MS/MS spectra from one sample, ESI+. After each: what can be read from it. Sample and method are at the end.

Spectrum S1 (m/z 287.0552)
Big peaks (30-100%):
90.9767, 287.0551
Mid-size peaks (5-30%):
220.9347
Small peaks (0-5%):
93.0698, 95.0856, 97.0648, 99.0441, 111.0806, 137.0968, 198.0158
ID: Likely inorganic or metal-containing ion. Eluted at 211 s.

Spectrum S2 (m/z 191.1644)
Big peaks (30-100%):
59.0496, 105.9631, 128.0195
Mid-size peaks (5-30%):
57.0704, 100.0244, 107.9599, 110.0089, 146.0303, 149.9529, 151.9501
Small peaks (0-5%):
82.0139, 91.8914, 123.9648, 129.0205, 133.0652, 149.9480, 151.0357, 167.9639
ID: C10H23O3+; most likely C10H22O3 as [M+H]+. No structure assigned. Some main peaks are unassigned, so the spectrum may be mixed. Eluted at 220 s.

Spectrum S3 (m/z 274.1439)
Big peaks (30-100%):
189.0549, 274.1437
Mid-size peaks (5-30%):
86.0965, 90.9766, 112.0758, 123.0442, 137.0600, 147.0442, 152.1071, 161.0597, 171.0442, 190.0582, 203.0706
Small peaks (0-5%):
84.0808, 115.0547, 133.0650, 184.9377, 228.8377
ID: Tentatively O=C(C=CC=Cc1ccc(O)c(O)c1)N1CCCCC1 (C16H19NO3, [M+H]+). Eluted at 221 s.
Peak assignments: 274.1437 precursor; 203.0706 C12H11O3+ loss of C4H9N; 189.0549 C11H9O3+ loss of C5H11N; 171.0442 C11H7O2+; 161.0597 C10H9O2+; 152.1071 C9H14NO+; 147.0442 C9H7O2+; 137.0600 C8H9O2+; 123.0442 C7H7O2+; 112.0758 C6H10NO+; 86.0965 C5H12N+; 84.0808 C5H10N+
Structure candidates for C16H19NO3 [M+H]+, most likely first: O=C(C=CC=Cc1ccc(O)c(O)c1)N1CCCCC1: 64%; none of these: 36%

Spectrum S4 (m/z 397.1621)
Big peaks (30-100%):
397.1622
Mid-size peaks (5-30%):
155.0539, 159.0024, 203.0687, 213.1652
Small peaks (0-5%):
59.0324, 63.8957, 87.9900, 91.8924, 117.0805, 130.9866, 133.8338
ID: Composition C21H26NaO6+; not identified further. Another ion of the same compound would help confirm this. Eluted at 219 s.

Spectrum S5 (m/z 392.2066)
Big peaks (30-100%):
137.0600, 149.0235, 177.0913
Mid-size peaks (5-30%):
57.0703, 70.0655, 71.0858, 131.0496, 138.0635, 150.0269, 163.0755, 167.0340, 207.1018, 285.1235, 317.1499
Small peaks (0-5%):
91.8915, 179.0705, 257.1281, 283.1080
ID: Tentatively Hexahydrocurcumin, COc1cc(CCC(=O)CC(O)CCc2ccc(O)c(OC)c2)ccc1O (C21H26O6, [M+NH4]+). Eluted at 220 s.
Peak assignments: 207.1018 C12H15O3+; 179.0705 C10H11O3+; 177.0913 C11H13O2+; 167.0340 C8H7O4+; 163.0755 C10H11O2+; 149.0235 C8H5O3+; 137.0600 C8H9O2+; 131.0496 C9H7O+; 71.0858 C5H11+; 57.0703 C4H9+
Structure candidates for C21H26O6 [M+NH4]+, most likely first: Hexahydrocurcumin, COc1cc(CCC(=O)CC(O)CCc2ccc(O)c(OC)c2)ccc1O: 53%; none of these: 47%

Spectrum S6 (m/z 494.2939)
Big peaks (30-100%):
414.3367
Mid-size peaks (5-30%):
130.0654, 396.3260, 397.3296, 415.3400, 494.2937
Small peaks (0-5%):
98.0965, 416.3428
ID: C27H44NO5S+; most likely C27H43NO5S as [M+H]+. No structure assigned. Eluted at 212 s.
Peak assignments: 494.2937 precursor; 414.3367 C27H44NO2+ loss of SO3; 396.3260 C27H42NO+ loss of H2O4S; 130.0654 C9H8N+

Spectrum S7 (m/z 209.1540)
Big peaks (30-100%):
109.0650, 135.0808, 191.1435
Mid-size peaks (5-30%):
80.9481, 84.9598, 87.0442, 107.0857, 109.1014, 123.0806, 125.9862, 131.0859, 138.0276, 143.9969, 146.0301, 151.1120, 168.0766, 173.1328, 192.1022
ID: C13H21O2+; most likely C13H20O2 as [M+H]+. No structure assigned. Eluted at 215 s.
Peak assignments: 191.1435 C13H19O+ loss of H2O; 173.1328 C13H17+ loss of 2 H2O; 151.1120 C10H15O+ loss of C3H6O; 135.0808 C9H11O+ loss of C4H10O; 131.0859 C10H11+ loss of C3H10O2; 123.0806 C8H11O+ loss of C5H10O; 109.1014 C8H13+; 109.0650 C7H9O+; 107.0857 C8H11+; 87.0442 C4H7O2+

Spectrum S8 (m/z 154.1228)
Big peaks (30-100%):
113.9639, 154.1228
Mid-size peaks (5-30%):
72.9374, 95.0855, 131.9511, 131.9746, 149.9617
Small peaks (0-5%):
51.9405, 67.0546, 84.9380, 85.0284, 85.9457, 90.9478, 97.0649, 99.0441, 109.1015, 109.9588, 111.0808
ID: Likely inorganic or metal-containing ion. Eluted at 209 s.

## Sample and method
Source: Homo sapiens
MS platform: Q Exactive
Study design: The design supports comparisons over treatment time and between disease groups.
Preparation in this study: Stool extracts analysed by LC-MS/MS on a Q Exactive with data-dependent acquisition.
Material: feces
Time: week 2
Clinical group: ulcerative colitis
Data set: Untargeted Metabolomics Samples UCSD
